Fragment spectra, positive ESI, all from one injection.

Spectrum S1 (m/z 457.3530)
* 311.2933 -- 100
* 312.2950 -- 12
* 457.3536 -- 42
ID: Tentative composition C26H49O6+. Retention 6.8 min.
Ranked candidates for C26H48O6 [M+H]+: 6-(2-octadecanoyloxyethoxy)-6-oxohexanoic acid, CCCCCCCCCCCCCCCCCC(=O)OCCOC(=O)CCCCC(=O)O, p=0.40 | none of these, p=0.60
Fragment ions: 457.3536 C26H49O6+ (precursor) | 311.2933 C20H39O2+

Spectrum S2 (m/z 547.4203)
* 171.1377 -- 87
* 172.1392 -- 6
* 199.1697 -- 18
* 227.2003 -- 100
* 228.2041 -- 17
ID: [M+H]+ of C30H58O8; a weak lead is CCCCCCCCCCCC(=O)OCCOCCOCCOCCOCCOC(=O)CCCCCCC or something close to it. Likely class: Glycerolipids. Retention 6.9 min.
Ranked candidates for C30H58O8 [M+H]+: CCCCCCCCCCCC(=O)OCCOCCOCCOCCOCCOC(=O)CCCCCCC, p=0.70 | CCCCCCCCCCCC(=O)OCCOCCOCCOCCOCCOC(=O)C(CC)CCCC, p=0.08 | none of these, p=0.22
Fragment ions: 227.2003 C14H27O2+ | 199.1697 C12H23O2+ | 171.1377 C10H19O2+

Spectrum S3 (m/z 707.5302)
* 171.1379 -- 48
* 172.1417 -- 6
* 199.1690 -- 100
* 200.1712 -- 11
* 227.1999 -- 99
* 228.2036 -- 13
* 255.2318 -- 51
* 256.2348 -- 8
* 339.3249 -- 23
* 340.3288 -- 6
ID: Tentative composition C38H75O11+. Retention 7.0 min.
Ranked candidates for C38H74O11 [M+H]+: CCCCCCCCCCCCCC(=O)OCCOCCOCCOCCOCCOCCOCCOCCOC(=O)CCCCCCC (in silico), p=0.14 | none of these, p=0.86
Fragment ions: 339.3249 C22H43O2+ | 255.2318 C16H31O2+ | 227.1999 C14H27O2+ | 199.1690 C12H23O2+ | 171.1379 C10H19O2+

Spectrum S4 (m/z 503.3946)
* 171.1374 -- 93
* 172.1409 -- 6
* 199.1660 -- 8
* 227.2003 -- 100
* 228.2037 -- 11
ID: [M+H]+ of C28H54O7; a weak lead is CCCCCCCCCCCC(=O)OCCOCCOCCOCCOC(=O)CCCCCCC or something close to it. Retention 7.1 min.
Ranked candidates for C28H54O7 [M+H]+: CCCCCCCCCCCC(=O)OCCOCCOCCOCCOC(=O)CCCCCCC, p=0.67 | none of these, p=0.33
Fragment ions: 227.2003 C14H27O2+ | 171.1374 C10H19O2+

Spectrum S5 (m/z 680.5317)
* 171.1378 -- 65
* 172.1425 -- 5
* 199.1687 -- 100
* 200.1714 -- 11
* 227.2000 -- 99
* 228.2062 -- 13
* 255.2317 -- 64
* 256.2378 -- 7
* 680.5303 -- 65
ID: [M+NH4]+ of C36H70O10; a weak lead is CCCCCCCCCCCC(=O)OCCOCCOCCOCCOCCOCCOCCOC(=O)CCCCCCCCC or something close to it. Retention 7.2 min.
Ranked candidates for C36H70O10 [M+NH4]+: CCCCCCCCCCCC(=O)OCCOCCOCCOCCOCCOCCOCCOC(=O)CCCCCCCCC, p=0.31 | CCCCCCCCCCCCCC(=O)OCCOCCOCCOCCOCCOCCOCCOC(=O)CCCCCCC (in silico), p=0.06 | none of these, p=0.63
Fragment ions: 680.5303 C36H74NO10+ (precursor) | 255.2317 C16H31O2+ | 227.2000 C14H27O2+ | 199.1687 C12H23O2+ | 171.1378 C10H19O2+

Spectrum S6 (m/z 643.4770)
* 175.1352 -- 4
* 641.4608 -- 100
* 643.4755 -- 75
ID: Tentative composition C34H68NaO9+. Another ion of the same compound would help confirm this. Retention 7.3 min.

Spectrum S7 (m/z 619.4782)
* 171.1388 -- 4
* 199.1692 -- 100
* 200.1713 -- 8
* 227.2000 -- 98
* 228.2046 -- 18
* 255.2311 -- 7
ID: Tentative composition C34H67O9+. Another ion of the same compound would help confirm this. Retention 7.3 min.
Fragment ions: 255.2311 C16H31O2+ | 227.2000 C14H27O2+ | 199.1692 C12H23O2+

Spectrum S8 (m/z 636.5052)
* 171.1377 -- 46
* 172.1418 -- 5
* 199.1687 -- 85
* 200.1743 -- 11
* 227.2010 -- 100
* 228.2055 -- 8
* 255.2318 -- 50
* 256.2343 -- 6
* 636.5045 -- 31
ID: [M+NH4]+ of C34H66O9; a weak lead is CCCCCCCCCCCC(=O)OCCOCCOCCOCCOCCOCCOC(=O)CCCCCCCCC or something close to it. Retention 7.3 min.
Ranked candidates for C34H66O9 [M+NH4]+: CCCCCCCCCCCC(=O)OCCOCCOCCOCCOCCOCCOC(=O)CCCCCCCCC, p=0.53 | none of these, p=0.47
Fragment ions: 636.5045 C34H70NO9+ (precursor) | 255.2318 C16H31O2+ | 227.2010 C14H27O2+ | 199.1687 C12H23O2+ | 171.1377 C10H19O2+

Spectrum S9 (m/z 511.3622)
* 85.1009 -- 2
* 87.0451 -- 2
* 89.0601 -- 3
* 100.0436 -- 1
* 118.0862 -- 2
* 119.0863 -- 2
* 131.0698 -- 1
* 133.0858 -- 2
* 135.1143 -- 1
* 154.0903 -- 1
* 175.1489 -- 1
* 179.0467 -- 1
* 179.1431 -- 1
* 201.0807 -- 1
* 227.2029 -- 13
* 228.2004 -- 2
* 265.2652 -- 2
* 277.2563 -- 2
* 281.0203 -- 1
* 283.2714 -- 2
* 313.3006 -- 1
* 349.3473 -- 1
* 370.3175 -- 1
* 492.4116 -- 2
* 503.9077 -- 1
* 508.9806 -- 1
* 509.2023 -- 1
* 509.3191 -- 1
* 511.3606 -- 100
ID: Low-mass fragments fit 133.0858 C6H13O3+, 118.0862 C5H12NO2+, 89.0601 C4H9O2+, 85.1009 C6H13+. Often a marker: 133.0858 (polyethylene glycol unit), 89.0601 (polyethylene glycol unit); isomers are possible. Retention 7.4 min.

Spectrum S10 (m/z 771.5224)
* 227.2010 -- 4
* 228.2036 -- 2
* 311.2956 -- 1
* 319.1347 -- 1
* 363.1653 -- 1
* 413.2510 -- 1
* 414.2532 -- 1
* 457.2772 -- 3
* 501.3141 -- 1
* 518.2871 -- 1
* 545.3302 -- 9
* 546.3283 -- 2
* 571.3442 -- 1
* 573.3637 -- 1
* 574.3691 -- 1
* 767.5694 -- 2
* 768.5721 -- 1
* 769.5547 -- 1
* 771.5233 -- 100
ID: Tentative composition C40H76NaO12+. Retention 7.5 min.
Fragment ions: 771.5233 C40H76NaO12+ (precursor) | 573.3637 C30H53O10+ | 571.3442 C28H52NaO10+ | 363.1653 C16H27O9+ | 319.1347 C12H24NaO8+ | 227.2010 C14H27O2+

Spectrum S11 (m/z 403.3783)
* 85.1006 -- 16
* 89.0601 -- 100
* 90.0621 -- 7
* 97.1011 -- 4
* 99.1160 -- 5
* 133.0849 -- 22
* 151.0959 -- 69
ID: [M+H]+ of C24H50O4; a weak lead is 2-[2-(2-octadecoxyethoxy)ethoxy]ethanol, CCCCCCCCCCCCCCCCCCOCCOCCOCCO or something close to it. Likely class: Organooxygen compounds. Retention 7.5 min.
Ranked candidates for C24H50O4 [M+H]+: 2-[2-(2-octadecoxyethoxy)ethoxy]ethanol, CCCCCCCCCCCCCCCCCCOCCOCCOCCO, p=0.57 | CC(C)CCCCCCCCCCCCCCCOCCOCCOCCO (in silico), p=0.04 | none of these, p=0.39
Fragment ions: 151.0959 C6H15O4+ | 99.1160 C7H15+ | 97.1011 C7H13+ | 85.1006 C6H13+

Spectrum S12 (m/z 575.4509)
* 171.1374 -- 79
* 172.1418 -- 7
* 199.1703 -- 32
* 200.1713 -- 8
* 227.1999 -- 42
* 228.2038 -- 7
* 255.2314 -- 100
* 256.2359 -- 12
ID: Tentative composition C32H63O8+. Retention 7.5 min.
Ranked candidates for C32H62O8 [M+H]+: CCCCCCCCCCCCCC(=O)OCCOCCOCCOCCOCCOC(=O)CCCCCCC (in silico), p=0.16 | none of these, p=0.84
Fragment ions: 255.2314 C16H31O2+ | 227.1999 C14H27O2+ | 171.1374 C10H19O2+

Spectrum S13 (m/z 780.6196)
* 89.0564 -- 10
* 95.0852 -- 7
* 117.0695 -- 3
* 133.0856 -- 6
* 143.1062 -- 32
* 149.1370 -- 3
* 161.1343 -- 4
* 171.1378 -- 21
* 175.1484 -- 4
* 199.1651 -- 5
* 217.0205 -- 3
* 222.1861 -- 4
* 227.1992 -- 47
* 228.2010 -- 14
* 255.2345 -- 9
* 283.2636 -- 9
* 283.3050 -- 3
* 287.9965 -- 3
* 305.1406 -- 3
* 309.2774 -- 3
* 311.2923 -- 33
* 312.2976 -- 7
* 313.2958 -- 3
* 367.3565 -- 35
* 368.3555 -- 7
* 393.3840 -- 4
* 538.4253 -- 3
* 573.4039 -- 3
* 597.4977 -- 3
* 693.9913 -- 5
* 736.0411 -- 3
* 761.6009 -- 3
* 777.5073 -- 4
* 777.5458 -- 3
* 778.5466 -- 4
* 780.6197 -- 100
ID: Low-mass fragments fit 171.1378 C10H19O2+, 133.0856 C6H13O3+, 117.0695 C9H9+, 95.0852 C7H11+. Retention 7.6 min.

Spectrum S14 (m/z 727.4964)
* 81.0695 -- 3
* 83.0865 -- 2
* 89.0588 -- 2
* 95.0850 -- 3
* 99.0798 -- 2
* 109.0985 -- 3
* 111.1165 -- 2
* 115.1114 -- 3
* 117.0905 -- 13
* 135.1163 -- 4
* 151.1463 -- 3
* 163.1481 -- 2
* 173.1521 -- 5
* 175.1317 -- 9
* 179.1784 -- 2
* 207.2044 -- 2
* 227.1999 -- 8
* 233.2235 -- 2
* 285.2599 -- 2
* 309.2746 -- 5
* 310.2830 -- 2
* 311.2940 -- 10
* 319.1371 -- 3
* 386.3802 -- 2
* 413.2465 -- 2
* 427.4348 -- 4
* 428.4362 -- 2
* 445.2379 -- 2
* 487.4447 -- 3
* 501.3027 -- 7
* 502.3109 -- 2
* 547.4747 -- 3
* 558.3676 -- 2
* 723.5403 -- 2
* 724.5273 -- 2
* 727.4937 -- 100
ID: Low-mass fragments fit 163.1481 C12H19+, 135.1163 C10H15+, 111.1165 C8H15+, 95.0850 C7H11+, 89.0588 C4H9O2+, 81.0695 C6H9+. Often a marker: 89.0588 (polyethylene glycol unit); isomers are possible. Retention 7.6 min.

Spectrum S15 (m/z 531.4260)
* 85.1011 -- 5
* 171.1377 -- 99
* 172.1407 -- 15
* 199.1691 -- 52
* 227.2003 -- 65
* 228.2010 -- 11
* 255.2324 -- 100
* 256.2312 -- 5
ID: Tentative composition C30H59O7+. Retention 7.7 min.
Ranked candidates for C30H58O7 [M+H]+: CCCCCCCCCCCC(=O)OCCOCCOCCOCCOC(=O)CCCCCCCCC, p=0.48 | none of these, p=0.52
Fragment ions: 255.2324 C16H31O2+ | 227.2003 C14H27O2+ | 199.1691 C12H23O2+ | 171.1377 C10H19O2+ | 85.1011 C6H13+

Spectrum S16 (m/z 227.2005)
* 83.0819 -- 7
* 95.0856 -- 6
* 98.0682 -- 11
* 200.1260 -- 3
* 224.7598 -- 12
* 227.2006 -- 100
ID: Likely formula C14H26O2 ([M+H]+, ion C14H27O2+). Retention 8.0 min.

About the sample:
Organism or sample type: Homo sapiens
Mass spectrometer: maXis
Study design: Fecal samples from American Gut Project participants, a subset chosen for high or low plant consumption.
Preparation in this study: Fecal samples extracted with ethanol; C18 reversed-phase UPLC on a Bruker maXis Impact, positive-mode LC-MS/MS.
Sample: material: feces; method: C18 RP-UPLC, Bruker maXis Impact, positive mode; extract: ethanol
Study: AGP high/low plant consumption subset
